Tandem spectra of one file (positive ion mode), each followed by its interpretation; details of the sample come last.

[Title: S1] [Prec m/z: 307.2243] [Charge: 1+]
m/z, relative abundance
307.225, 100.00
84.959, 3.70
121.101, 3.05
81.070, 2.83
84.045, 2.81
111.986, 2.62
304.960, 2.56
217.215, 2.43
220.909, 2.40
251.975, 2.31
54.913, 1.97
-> Ion formula probably C17H32NaO3+. A better scan would help confirm this. Observed at 5.4 min.

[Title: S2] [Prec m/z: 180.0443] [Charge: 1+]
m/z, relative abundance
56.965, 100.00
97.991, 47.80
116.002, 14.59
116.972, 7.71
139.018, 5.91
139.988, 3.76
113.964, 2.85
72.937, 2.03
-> Reads as calcium adduct ion (CaC6H10N3O+). Confidence 0.94. Observed at 5.4 min.

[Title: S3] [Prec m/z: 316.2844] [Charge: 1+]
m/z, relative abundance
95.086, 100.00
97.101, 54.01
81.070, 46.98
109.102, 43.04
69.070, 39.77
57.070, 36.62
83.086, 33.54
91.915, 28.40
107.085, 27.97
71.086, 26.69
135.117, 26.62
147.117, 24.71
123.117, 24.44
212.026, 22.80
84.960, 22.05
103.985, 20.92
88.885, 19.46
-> Ion C18H38NO3+, likely [M+NH4]+ of C18H34O3; structure open. Likely class: Fatty Acyls. Confidence 0.88. Observed at 5.4 min.
Peak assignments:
- 57.070 = C4H9+
- 69.070 = C5H9+
- 71.086 = C5H11+
- 81.070 = C6H9+
- 83.086 = C6H11+
- 95.086 = C7H11+
- 97.101 = C7H13+
- 107.085 = C8H11+
- 109.102 = C8H13+
- 123.117 = C9H15+
- 135.117 = C10H15+
- 147.117 = C11H15+

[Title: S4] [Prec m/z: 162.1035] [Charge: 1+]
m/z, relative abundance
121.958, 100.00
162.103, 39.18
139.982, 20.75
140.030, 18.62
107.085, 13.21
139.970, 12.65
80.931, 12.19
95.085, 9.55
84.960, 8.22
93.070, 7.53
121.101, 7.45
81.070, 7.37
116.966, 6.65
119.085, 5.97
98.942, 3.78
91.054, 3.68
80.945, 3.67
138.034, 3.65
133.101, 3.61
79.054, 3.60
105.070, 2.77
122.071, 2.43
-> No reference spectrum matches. Formula: undetermined. Fragments with one fitting formula: 121.101 C9H13+, 119.085 C9H11+, 107.085 C8H11+, 95.085 C7H11+, 93.070 C7H9+, 81.070 C6H9+. Observed at 5.4 min.

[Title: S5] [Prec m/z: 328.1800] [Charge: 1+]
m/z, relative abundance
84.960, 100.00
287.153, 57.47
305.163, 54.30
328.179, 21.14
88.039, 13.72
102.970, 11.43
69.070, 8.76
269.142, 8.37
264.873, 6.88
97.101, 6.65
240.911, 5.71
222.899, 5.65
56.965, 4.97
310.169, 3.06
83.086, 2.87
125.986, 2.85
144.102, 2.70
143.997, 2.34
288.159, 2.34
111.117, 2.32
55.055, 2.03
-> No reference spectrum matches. Formula: undetermined. Fragments with one fitting formula: 97.101 C7H13+, 88.039 C3H6NO2+, 69.070 C5H9+. Observed at 5.4 min.

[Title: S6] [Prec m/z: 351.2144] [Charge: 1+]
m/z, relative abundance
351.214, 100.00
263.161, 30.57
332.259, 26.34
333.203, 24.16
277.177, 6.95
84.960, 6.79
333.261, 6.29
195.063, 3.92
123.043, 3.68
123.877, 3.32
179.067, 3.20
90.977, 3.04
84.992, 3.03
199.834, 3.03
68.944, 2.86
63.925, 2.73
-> Ion formula probably C18H32NaO5+. A better scan would help confirm this. Confidence 0.71. Observed at 5.4 min.
Peak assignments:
- 84.992 = C3HO3+
- 123.043 = C5H8NaO2+
- 179.067 = C8H12NaO3+
- 195.063 = C8H12NaO4+
- 263.161 = C14H24NaO3+ (loss of C4H8O2)
- 277.177 = C15H26NaO3+ (loss of C3H6O2)
- 333.203 = C18H30NaO4+ (loss of H2O)
- 351.214 = precursor

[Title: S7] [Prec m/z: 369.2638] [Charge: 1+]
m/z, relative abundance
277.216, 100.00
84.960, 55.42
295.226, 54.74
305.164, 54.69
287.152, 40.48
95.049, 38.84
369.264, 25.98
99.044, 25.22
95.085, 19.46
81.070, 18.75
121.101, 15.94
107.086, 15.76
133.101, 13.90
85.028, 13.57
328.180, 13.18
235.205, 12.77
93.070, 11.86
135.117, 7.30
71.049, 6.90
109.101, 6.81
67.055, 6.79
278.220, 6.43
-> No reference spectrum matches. Formula: undetermined. Fragments with one fitting formula: 135.117 C10H15+, 133.101 C10H13+, 121.101 C9H13+, 109.101 C8H13+, 107.086 C8H11+, 99.044 C5H7O2+, 95.085 C7H11+, 95.049 C6H7O+, 93.070 C7H9+, 85.028 C4H5O2+, 81.070 C6H9+, 71.049 C4H7O+, 67.055 C5H7+. Observed at 5.4 min.

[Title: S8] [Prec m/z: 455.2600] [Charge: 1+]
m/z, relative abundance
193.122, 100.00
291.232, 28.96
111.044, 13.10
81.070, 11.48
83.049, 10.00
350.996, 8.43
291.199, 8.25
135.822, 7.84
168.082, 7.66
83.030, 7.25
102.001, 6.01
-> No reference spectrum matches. Formula: undetermined. Fragments with one fitting formula: 111.044 C6H7O2+, 83.049 C5H7O+, 81.070 C6H9+. Observed at 5.4 min.

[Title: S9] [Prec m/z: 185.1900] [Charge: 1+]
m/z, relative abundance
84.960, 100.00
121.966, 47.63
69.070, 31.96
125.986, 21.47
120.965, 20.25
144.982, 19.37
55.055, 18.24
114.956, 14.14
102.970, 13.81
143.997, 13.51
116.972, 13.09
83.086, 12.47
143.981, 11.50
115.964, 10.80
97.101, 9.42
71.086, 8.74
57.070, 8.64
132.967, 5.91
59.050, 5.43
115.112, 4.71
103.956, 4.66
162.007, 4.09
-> Ion formula probably C12H25O+. Some main peaks are unassigned, so the spectrum may be mixed. Observed at 5.4 min.

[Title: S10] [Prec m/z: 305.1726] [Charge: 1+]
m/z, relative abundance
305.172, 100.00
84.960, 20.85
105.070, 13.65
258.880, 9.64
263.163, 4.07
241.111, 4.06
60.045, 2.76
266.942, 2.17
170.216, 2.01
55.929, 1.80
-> Ion formula probably C16H26NaO4+. Another ion of the same compound would help confirm this. Observed at 5.4 min.

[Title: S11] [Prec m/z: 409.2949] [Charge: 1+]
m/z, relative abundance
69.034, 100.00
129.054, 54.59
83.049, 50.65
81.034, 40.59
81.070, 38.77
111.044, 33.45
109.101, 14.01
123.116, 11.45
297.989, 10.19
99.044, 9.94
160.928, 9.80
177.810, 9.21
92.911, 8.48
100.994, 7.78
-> Ion formula probably C24H41O5+. A better scan would help confirm this. Confidence 0.80. Observed at 5.4 min.
Peak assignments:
- 69.034 = C4H5O+
- 81.034 = C5H5O+
- 81.070 = C6H9+
- 83.049 = C5H7O+
- 99.044 = C5H7O2+
- 109.101 = C8H13+
- 111.044 = C6H7O2+
- 123.116 = C9H15+
- 129.054 = C6H9O3+

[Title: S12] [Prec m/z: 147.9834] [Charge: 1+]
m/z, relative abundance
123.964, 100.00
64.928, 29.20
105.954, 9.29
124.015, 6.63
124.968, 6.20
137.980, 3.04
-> Likely inorganic or metal-containing ion. Confidence 0.80. Observed at 5.3 min.

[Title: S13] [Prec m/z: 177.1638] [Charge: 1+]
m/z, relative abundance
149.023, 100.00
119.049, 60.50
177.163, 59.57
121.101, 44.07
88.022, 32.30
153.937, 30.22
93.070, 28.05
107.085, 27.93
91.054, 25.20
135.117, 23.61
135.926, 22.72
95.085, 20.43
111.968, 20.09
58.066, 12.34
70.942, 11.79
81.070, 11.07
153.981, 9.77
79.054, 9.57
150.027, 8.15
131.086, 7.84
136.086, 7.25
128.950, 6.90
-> Ion formula probably C13H21+. Observed at 5.4 min.

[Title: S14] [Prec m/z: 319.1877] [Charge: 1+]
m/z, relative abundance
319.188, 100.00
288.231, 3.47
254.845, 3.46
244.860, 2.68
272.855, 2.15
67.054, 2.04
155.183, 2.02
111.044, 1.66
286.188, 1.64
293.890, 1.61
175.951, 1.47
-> Ion formula probably C17H28NaO4+. Another ion of the same compound would help confirm this. Observed at 5.4 min.

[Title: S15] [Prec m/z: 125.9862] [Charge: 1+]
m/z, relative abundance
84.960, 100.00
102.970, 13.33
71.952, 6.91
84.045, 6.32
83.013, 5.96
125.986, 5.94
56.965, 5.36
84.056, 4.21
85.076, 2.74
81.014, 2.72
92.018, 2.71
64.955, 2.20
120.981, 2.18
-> Reads as calcium adduct ion (CaC3H4NO2+). Confidence 0.65. Observed at 5.4 min.

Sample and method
Organism: Mus musculus
Instrument: Q Exactive
Study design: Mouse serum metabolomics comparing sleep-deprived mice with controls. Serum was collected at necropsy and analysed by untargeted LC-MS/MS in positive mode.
Sample: treatment: control (no sleep deprivation); strain: C57BL/6N; method: C18 reverse phase, positive mode, Q Exactive; health: healthy; material: serum; extract: methanol-water (4:1)
Study: ONR Primary - plasma
